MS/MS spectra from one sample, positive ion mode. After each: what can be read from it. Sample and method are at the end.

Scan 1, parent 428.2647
mz=165.091 int=999 id=C10H13O2+
mz=197.117 int=546 id=C11H17O3+
mz=95.049 int=249 id=C6H7O+
mz=83.049 int=243 id=C5H7O+
mz=109.065 int=233 id=C7H9O+
mz=157.086 int=190 id=C8H13O3+
mz=95.086 int=168 id=C7H11+
mz=123.081 int=143 id=C8H11O+
mz=125.060 int=140 id=C7H9O2+
mz=107.086 int=119 id=C8H11+
mz=214.144 int=119 id=C11H20NO3+
mz=139.112 int=119 id=C9H15O+
mz=221.117 int=109 id=C13H17O3+
mz=189.091 int=104 id=C12H13O2+
mz=137.096 int=102 id=C9H13O+
mz=317.211 int=100 id=C20H29O3+
mz=161.096 int=99 id=C11H13O+
mz=121.101 int=99 id=C9H13+
mz=140.107 int=98 id=C8H14NO+
mz=379.175 int=97
mz=93.070 int=97 id=C7H9+
mz=133.101 int=91 id=C10H13+
Interpretation: Likely formula C22H37NO7 ([M+H]+, ion C22H38NO7+). (p = 0.89). Elutes at 500 s.

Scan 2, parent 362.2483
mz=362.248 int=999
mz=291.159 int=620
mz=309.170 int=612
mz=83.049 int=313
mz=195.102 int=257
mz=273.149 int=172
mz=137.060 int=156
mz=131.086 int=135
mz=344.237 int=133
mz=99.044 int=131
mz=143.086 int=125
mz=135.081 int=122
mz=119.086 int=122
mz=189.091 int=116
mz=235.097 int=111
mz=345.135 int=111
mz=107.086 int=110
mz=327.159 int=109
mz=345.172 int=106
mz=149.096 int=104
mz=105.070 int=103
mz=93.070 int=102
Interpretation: Neutral losses: H2O to 344.237. Small ions: 149.096 C10H13O+, 143.086 C11H11+, 137.060 C8H9O2+, 135.081 C9H11O+, 131.086 C10H11+, 119.086 C9H11+, 107.086 C8H11+, 105.070 C8H9+, 99.044 C5H7O2+, 93.070 C7H9+, 83.049 C5H7O+. No formula scored well. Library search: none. Elutes at 500 s.

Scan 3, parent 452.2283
mz=417.185 int=999
mz=357.170 int=799 id=C21H25O5+ loss of C2H9NO3
mz=403.176 int=763 id=C22H27O7+ loss of CH7NO
mz=435.200 int=702
mz=385.165 int=686 id=C22H25O6+ loss of CH9NO2
mz=375.182 int=498 id=C21H27O6+ loss of C2H7NO2
mz=329.175 int=481 id=C20H25O4+
mz=389.198 int=467
mz=417.231 int=446
mz=107.086 int=433 id=C8H11+
mz=339.159 int=433 id=C21H23O4+
mz=325.144 int=432 id=C20H21O4+
mz=375.084 int=430
mz=297.149 int=420
mz=343.154 int=405 id=C20H23O5+
mz=283.133 int=384
mz=95.086 int=380 id=C7H11+
mz=311.164 int=379 id=C20H23O3+
mz=371.183 int=371
mz=339.197 int=360
mz=269.154 int=358 id=C18H21O2+
mz=109.101 int=340 id=C8H13+
Interpretation: The ion is C23H34NO8+. (p = 1.00). Elutes at 501 s.

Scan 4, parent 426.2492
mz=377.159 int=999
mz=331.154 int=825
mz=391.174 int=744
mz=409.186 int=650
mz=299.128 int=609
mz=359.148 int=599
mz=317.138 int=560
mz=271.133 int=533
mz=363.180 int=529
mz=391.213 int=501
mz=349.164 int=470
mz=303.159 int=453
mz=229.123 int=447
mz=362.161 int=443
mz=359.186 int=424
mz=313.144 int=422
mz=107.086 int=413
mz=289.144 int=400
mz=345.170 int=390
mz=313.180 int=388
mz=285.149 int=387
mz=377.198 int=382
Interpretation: Likely formula C22H32O7 ([M+NH4]+, ion C22H36NO7+). Elutes at 501 s.

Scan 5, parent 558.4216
mz=117.091 int=999 id=C6H13O2+
mz=175.133 int=426 id=C9H19O3+
mz=115.076 int=234 id=C6H11O2+
mz=233.175 int=175 id=C12H25O4+
mz=169.122 int=99 id=C10H17O2+
mz=184.073 int=92
mz=104.107 int=86
mz=81.070 int=81 id=C6H9+
mz=99.081 int=78 id=C6H11O+
mz=103.039 int=73 id=C4H7O3+
mz=107.086 int=69 id=C8H11+
mz=93.070 int=67 id=C7H9+
mz=97.065 int=63 id=C6H9O+
mz=89.060 int=62 id=C4H9O2+
mz=95.086 int=61 id=C7H11+
mz=121.065 int=59 id=C8H9O+
mz=137.096 int=52 id=C9H13O+
mz=109.065 int=51 id=C7H9O+
mz=135.081 int=50 id=C9H11O+
mz=101.096 int=50 id=C6H13O+
mz=175.075 int=49 id=C11H11O2+
mz=133.086 int=48 id=C6H13O3+
Interpretation: [M+NH4]+ of C27H56O10; probably PPG (9), CC(O)COC(C)COC(C)COC(C)COC(C)COC(C)COC(C)COC(C)COC(C)CO or a near isomer. Class: Organooxygen compounds. (p = 0.77). Elutes at 503 s.
Chance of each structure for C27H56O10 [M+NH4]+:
  PPG (9), CC(O)COC(C)COC(C)COC(C)COC(C)COC(C)COC(C)COC(C)COC(C)CO, p=0.34
  not listed, p=0.66

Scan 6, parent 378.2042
mz=343.161 int=999
mz=235.170 int=875 id=C15H23O2+
mz=361.166 int=750
mz=325.155 int=645
mz=179.107 int=634 id=C11H15O2+
mz=121.101 int=418 id=C9H13+
mz=263.165 int=401 id=C16H23O3+
mz=271.170 int=397
mz=149.096 int=388 id=C10H13O+
mz=107.086 int=385 id=C8H11+
mz=217.159 int=384 id=C15H21O+
mz=243.175 int=366 id=C17H23O+
mz=317.150 int=360
mz=297.161 int=351
mz=187.112 int=335 id=C13H15O+
mz=109.101 int=331 id=C8H13+
mz=261.186 int=304 id=C17H25O2+
mz=245.154 int=294 id=C16H21O2+
mz=233.117 int=291
mz=205.123 int=282 id=C13H17O2+
mz=133.101 int=275 id=C10H13+
mz=159.117 int=259 id=C12H15+
Interpretation: Best ion formula, uncertain: C18H33ClNO5+. (p = 0.76). Elutes at 504 s.

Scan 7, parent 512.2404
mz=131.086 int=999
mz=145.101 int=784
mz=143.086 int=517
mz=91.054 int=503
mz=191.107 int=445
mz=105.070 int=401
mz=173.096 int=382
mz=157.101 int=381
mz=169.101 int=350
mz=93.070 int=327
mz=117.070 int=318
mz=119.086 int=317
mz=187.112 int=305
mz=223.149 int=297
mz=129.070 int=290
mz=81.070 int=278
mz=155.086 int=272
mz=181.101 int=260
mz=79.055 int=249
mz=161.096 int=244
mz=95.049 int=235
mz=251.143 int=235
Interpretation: Small ions: 169.101 C13H13+, 157.101 C12H13+, 155.086 C12H11+, 145.101 C11H13+, 143.086 C11H11+, 131.086 C10H11+, 129.070 C10H9+, 119.086 C9H11+, 117.070 C9H9+, 105.070 C8H9+, 95.049 C6H7O+, 93.070 C7H9+, 91.054 C7H7+, 81.070 C6H9+, 79.055 C6H7+. Commonly read as 91.054 (benzyl or tropylium), though other structures fit. Ranked ion formulas (unconfirmed): C25H39NO8P+ (100% of fragment height). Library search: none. Elutes at 506 s.

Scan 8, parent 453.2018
mz=150.092 int=999 id=C9H12NO+
mz=316.119 int=331 id=C17H18NO5+
mz=379.166 int=173 id=C22H23N2O4+ loss of C3H6O2
mz=284.092 int=99 id=C16H14NO4+
mz=453.195 int=97
mz=411.191 int=95 id=C23H27N2O5+ loss of C2H2O
mz=242.082 int=94 id=C14H12NO3+
mz=230.082 int=82 id=C13H12NO3+
mz=421.178 int=47
mz=119.086 int=46 id=C9H11+
mz=351.169 int=45
mz=95.049 int=45 id=C6H7O+
mz=133.102 int=41 id=C10H13+
mz=145.101 int=41 id=C11H13+
mz=95.086 int=41 id=C7H11+
mz=93.070 int=40
mz=105.070 int=40
mz=107.086 int=39
mz=436.204 int=38
mz=151.076 int=37
mz=358.174 int=37
mz=157.102 int=36
Interpretation: Best ion formula, uncertain: C25H29N2O6+. (p = 0.88). Elutes at 507 s.

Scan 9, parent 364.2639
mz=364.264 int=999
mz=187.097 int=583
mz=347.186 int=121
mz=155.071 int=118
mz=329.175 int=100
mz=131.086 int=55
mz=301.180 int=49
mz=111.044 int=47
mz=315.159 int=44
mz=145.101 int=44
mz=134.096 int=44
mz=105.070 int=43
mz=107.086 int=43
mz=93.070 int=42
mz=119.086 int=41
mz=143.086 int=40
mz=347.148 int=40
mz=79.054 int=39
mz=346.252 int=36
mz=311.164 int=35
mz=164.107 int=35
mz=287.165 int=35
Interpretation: Small ions: 164.107 C10H14NO+, 155.071 C8H11O3+, 145.101 C11H13+, 143.086 C11H11+, 134.096 C9H12N+, 131.086 C10H11+, 119.086 C9H11+, 111.044 C6H7O2+, 107.086 C8H11+, 105.070 C8H9+, 93.070 C7H9+, 79.054 C6H7+. No formula scored well. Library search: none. Elutes at 507 s.

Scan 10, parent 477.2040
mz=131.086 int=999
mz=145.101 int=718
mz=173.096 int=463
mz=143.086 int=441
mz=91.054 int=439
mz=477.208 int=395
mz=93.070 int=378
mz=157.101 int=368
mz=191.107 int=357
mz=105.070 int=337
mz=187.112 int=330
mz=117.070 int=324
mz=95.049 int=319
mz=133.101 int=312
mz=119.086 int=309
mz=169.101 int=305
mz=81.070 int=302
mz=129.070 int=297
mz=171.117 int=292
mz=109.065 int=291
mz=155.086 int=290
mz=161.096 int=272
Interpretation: Small ions: 171.117 C13H15+, 169.101 C13H13+, 157.101 C12H13+, 155.086 C12H11+, 145.101 C11H13+, 143.086 C11H11+, 133.101 C10H13+, 131.086 C10H11+, 129.070 C10H9+, 119.086 C9H11+, 117.070 C9H9+, 109.065 C7H9O+, 105.070 C8H9+, 95.049 C6H7O+, 93.070 C7H9+, 91.054 C7H7+, 81.070 C6H9+. Commonly read as 91.054 (benzyl or tropylium), though other structures fit. Ranked ion formulas (unconfirmed): C25H34O7P+ (100% of fragment height). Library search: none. Elutes at 507 s.

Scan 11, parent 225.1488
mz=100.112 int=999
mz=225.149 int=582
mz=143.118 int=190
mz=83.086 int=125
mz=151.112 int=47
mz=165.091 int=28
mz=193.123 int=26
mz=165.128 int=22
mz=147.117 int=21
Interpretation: The ion is C13H21O3+. A better scan would help confirm this. Elutes at 508 s.

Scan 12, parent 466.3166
mz=466.318 int=999 id=precursor
mz=109.101 int=428 id=C8H13+
mz=135.117 int=391 id=C10H15+
mz=430.296 int=380 id=C26H40NO4+ loss of 2 H2O
mz=121.101 int=377 id=C9H13+
mz=161.133 int=363 id=C12H17+
mz=147.117 int=357 id=C11H15+
mz=107.086 int=347 id=C8H11+
mz=133.101 int=347 id=C10H13+
mz=159.117 int=319 id=C12H15+
mz=187.148 int=284 id=C14H19+
mz=95.086 int=280 id=C7H11+
mz=145.101 int=256 id=C11H13+
mz=173.133 int=255 id=C13H17+
mz=119.086 int=254 id=C9H11+
mz=106.050 int=222 id=C3H8NO3+
mz=93.070 int=203 id=C7H9+
mz=81.070 int=201 id=C6H9+
mz=175.148 int=201 id=C13H19+
mz=105.070 int=200 id=C8H9+
mz=431.205 int=174
mz=417.195 int=165
Interpretation: Likely formula C26H43NO6 ([M+H]+, ion C26H44NO6+). (p = 0.84). Elutes at 511 s.

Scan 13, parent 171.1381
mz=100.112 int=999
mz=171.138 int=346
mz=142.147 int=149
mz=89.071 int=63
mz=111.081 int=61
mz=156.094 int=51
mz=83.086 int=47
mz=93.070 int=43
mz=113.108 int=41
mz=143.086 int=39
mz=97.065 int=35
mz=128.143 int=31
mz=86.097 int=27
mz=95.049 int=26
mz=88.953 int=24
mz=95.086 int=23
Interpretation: Likely formula C10H18O2 ([M+H]+, ion C10H19O2+). Much of the strong signal is not assigned to this ion. Elutes at 512 s.

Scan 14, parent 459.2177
mz=145.134 int=999 id=C7H17N2O+
mz=114.091 int=989 id=C6H12NO+
mz=415.228 int=438 id=C22H37Cl2N2O+ loss of CO2
mz=86.097 int=297 id=C5H12N+
mz=459.218 int=143 id=precursor
mz=157.101 int=87 id=C12H13+
mz=143.086 int=79 id=C11H11+
mz=128.107 int=66 id=C7H14NO+
mz=145.102 int=54 id=C11H13+
mz=119.086 int=54 id=C9H11+
mz=107.086 int=49 id=C8H11+
mz=199.148 int=48 id=C15H19+
mz=179.062 int=47 id=C11H12Cl+
mz=215.039 int=41 id=C11H13Cl2+
mz=131.086 int=40 id=C10H11+
mz=105.070 int=35
mz=171.116 int=34
mz=129.070 int=33
mz=93.070 int=30
mz=189.124 int=30
mz=117.070 int=26
mz=91.054 int=26
Interpretation: Best ion formula, uncertain: C23H37Cl2N2O3+. (p = 0.65). Elutes at 513 s.

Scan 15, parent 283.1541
mz=201.091 int=999 id=C13H13O2+ loss of C2H10O3
mz=173.096 int=719 id=C12H13O+
mz=159.081 int=341
mz=155.086 int=309 id=C12H11+
mz=219.102 int=275 id=C13H15O3+ loss of C2H8O2
mz=233.117 int=273 id=C14H17O3+ loss of CH6O2
mz=131.086 int=255 id=C10H11+
mz=191.107 int=183 id=C12H15O2+ loss of C3H8O3
mz=145.101 int=145 id=C11H13+
mz=183.081 int=132 id=C13H11O+
mz=129.070 int=123 id=C10H9+
mz=251.128 int=97 id=C14H19O4+ loss of CH4O
mz=141.070 int=91 id=C11H9+
mz=177.091 int=79 id=C11H13O2+
mz=205.122 int=75 id=C13H17O2+ loss of C2H6O3
mz=237.112 int=74 id=C13H17O4+ loss of C2H6O
mz=149.096 int=72 id=C10H13O+
mz=103.039 int=71 id=C4H7O3+
mz=135.080 int=70 id=C9H11O+
mz=163.112 int=65 id=C11H15O+
mz=117.070 int=65 id=C9H9+
mz=121.101 int=59 id=C9H13+
Interpretation: Likely formula C15H22O5 ([M+H]+, ion C15H23O5+). (p = 0.89). Elutes at 513 s.

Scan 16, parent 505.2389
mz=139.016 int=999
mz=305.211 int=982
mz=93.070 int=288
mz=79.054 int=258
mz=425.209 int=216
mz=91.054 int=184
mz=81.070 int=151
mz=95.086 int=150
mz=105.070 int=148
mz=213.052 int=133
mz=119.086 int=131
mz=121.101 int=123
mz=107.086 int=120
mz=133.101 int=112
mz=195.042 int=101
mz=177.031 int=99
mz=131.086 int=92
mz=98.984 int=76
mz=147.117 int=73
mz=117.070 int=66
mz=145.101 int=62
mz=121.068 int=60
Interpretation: Small ions: 147.117 C11H15+, 145.101 C11H13+, 133.101 C10H13+, 131.086 C10H11+, 121.101 C9H13+, 119.086 C9H11+, 117.070 C9H9+, 107.086 C8H11+, 105.070 C8H9+, 95.086 C7H11+, 93.070 C7H9+, 91.054 C7H7+, 81.070 C6H9+, 79.054 C6H7+. Commonly read as 91.054 (benzyl or tropylium), though other structures fit. No formula scored well. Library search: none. Elutes at 514 s.

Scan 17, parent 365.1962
mz=305.148 int=999
mz=95.049 int=588 id=C6H7O+
mz=287.164 int=544 id=C18H23O3+ loss of C2H6O3
mz=165.091 int=432 id=C10H13O2+
mz=347.185 int=427 id=C20H27O5+ loss of H2O
mz=348.189 int=405
mz=119.086 int=400 id=C9H11+
mz=107.086 int=392 id=C8H11+
mz=315.159 int=384 id=C19H23O4+ loss of CH6O2
mz=169.086 int=377 id=C9H13O3+
mz=269.154 int=367 id=C18H21O2+ loss of C2H8O4
mz=109.065 int=352 id=C7H9O+
mz=81.070 int=315 id=C6H9+
mz=213.127 int=315 id=C15H17O+
mz=259.170 int=314 id=C17H23O2+
mz=133.101 int=312 id=C10H13+
mz=157.101 int=310 id=C12H13+
mz=159.117 int=303 id=C12H15+
mz=273.120 int=299
mz=147.081 int=298 id=C10H11O+
mz=93.070 int=293 id=C7H9+
mz=255.138 int=292 id=C17H19O2+
Interpretation: The ion is C20H29O6+. (p = 1.00). Elutes at 516 s.

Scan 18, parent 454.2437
mz=419.209 int=999
mz=387.181 int=895 id=C22H27O6+ loss of CH9NO2
mz=359.186 int=883 id=C21H27O5+ loss of C2H9NO3
mz=405.195 int=872
mz=341.175 int=628 id=C21H25O4+
mz=327.159 int=543 id=C20H23O4+
mz=345.170 int=521 id=C20H25O5+
mz=135.081 int=491 id=C9H11O+
mz=299.164 int=489
mz=401.193 int=472
mz=313.180 int=439 id=C20H25O3+
mz=107.086 int=433 id=C8H11+
mz=359.148 int=416
mz=229.123 int=408 id=C15H17O2+
mz=81.070 int=403 id=C6H9+
mz=369.170 int=400 id=C22H25O5+ loss of CH11NO3
mz=119.086 int=399 id=C9H11+
mz=377.200 int=399
mz=149.096 int=391 id=C10H13O+
mz=405.151 int=387
mz=173.096 int=385 id=C12H13O+
mz=109.065 int=383 id=C7H9O+
Interpretation: Likely formula C23H32O8 ([M+NH4]+, ion C23H36NO8+). Class: Prenol lipids. (p = 0.98). Elutes at 517 s.

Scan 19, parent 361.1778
mz=127.039 int=999 id=C6H7O3+
mz=261.185 int=846 id=C17H25O2+ loss of CH5ClO3
mz=343.164 int=639
mz=289.180 int=585 id=C18H25O3+ loss of H5ClO2
mz=135.080 int=552 id=C9H11O+
mz=107.086 int=530 id=C8H11+
mz=205.122 int=443
mz=179.107 int=378 id=C11H15O2+
mz=121.101 int=355 id=C9H13+
mz=243.175 int=342 id=C17H23O+
mz=159.117 int=330 id=C12H15+
mz=329.175 int=314
mz=325.154 int=310
mz=271.170 int=300 id=C18H23O2+ loss of H7ClO3
mz=109.101 int=271 id=C8H13+
mz=233.117 int=265
mz=165.091 int=261 id=C10H13O2+
mz=269.154 int=253
mz=133.101 int=241 id=C10H13+
mz=119.086 int=223 id=C9H11+
mz=149.096 int=212 id=C10H13O+
mz=95.086 int=207 id=C7H11+
Interpretation: Best ion formula, uncertain: C18H30ClO5+. This ion alone may not settle the call. (p = 0.61). Elutes at 517 s.

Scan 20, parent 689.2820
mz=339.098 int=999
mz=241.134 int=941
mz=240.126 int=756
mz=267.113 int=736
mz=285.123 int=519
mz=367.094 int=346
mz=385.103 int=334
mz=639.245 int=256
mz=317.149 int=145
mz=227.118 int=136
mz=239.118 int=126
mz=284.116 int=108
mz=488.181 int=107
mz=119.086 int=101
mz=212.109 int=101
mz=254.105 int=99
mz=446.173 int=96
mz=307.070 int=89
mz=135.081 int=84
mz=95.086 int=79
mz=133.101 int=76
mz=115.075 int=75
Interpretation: Small ions: 133.101 C10H13+, 119.086 C9H11+, 115.075 C6H11O2+, 95.086 C7H11+. No formula scored well. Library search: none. Elutes at 519 s.

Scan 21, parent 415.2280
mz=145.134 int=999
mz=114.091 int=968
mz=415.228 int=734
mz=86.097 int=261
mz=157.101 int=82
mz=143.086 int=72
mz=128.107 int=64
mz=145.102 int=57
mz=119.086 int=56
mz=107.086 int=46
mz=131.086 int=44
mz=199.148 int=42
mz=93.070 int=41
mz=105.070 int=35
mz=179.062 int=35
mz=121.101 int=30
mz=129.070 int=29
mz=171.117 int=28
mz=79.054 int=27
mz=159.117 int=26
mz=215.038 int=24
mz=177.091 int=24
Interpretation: Small ions: 157.101 C12H13+, 145.134 C7H17N2O+, 143.086 C11H11+, 128.107 C7H14NO+, 119.086 C9H11+, 114.091 C6H12NO+, 86.097 C5H12N+. Commonly read as 86.097 (leucine or isoleucine immonium), though other structures fit. No formula scored well. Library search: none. Elutes at 520 s.

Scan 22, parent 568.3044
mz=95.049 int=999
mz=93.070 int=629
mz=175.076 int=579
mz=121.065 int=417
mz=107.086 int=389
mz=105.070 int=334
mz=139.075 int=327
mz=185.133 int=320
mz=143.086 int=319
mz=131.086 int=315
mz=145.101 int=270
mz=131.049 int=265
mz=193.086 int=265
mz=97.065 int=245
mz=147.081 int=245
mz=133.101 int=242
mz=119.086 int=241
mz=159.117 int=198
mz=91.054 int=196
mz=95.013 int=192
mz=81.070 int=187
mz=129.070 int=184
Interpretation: Small ions: 159.117 C12H15+, 145.101 C11H13+, 143.086 C11H11+, 139.075 C8H11O2+, 133.101 C10H13+, 131.086 C10H11+, 129.070 C10H9+, 121.065 C8H9O+, 119.086 C9H11+, 107.086 C8H11+, 105.070 C8H9+, 97.065 C6H9O+, 95.049 C6H7O+, 95.013 C5H3O2+, 93.070 C7H9+, 91.054 C7H7+, 81.070 C6H9+. Commonly read as 91.054 (benzyl or tropylium), though other structures fit. Ranked ion formulas (unconfirmed): C29H47NO8P+ (100% of fragment height). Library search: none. Elutes at 521 s.

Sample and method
Source given for the study: Ocean Environmental Samples
MS platform: Q Exactive
Sample: method: Q Exactive
Dataset: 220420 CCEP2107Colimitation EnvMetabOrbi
Keywords: Ocean
